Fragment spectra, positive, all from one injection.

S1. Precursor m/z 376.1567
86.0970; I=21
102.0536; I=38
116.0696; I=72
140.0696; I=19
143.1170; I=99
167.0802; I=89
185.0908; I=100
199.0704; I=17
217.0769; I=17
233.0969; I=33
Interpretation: By mass alone: 116.0696 C5H10NO2+, 102.0536 C4H8NO2+, 86.0970 C5H12N+. RT = 69 s

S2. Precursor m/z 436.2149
136.0735; I=6
203.1012; I=6
211.1043; I=32
290.1454; I=7
308.1569; I=66
309.1585; I=12
391.1957; I=71
392.1955; I=11
419.1886; I=14 C18H28N4NaO6+ (NH3 lost)
436.2164; I=100 precursor
Interpretation: C18H31N5NaO6+; most likely C18H31N5O6 as [M+Na]+. No structure assigned. Confidence 0.95. RT = 78 s.
Structure candidates for C18H31N5O6 [M+Na]+, most likely first: 7% CC(C)CC(N)C(=O)NCC(=O)N1CCCC1C(=O)NC(CCC(N)=O)C(=O)O (in silico); 3% CCC(C)C(N)C(=O)NCC(=O)N1CCCC1C(=O)NC(CCC(N)=O)C(=O)O (in silico); 90% none of these

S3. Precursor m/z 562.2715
110.0706; I=16 C5H8N3+
169.1342; I=19
173.1294; I=21
197.1295; I=50 C15H17+
203.0677; I=11 C12H11O3+
215.1409; I=15 C15H19O+
249.0704; I=100 C8H13N2O7+
250.0743; I=14
296.1981; I=18 C20H26NO+
348.1427; I=35
Interpretation: Ion formula probably C23H40N5O11+. The call may need more than this one scan. Confidence 0.58. RT = 109 s

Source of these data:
Sample origin: Staphylococcus aureus
Instrument: impact
Study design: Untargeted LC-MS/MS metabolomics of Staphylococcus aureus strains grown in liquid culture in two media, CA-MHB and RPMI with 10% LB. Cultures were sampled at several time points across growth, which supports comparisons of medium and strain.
This injection: time: 2.5 h; medium: RPMI + 10% LB; method: positive polarity, MS2; strain: LAC
Dataset: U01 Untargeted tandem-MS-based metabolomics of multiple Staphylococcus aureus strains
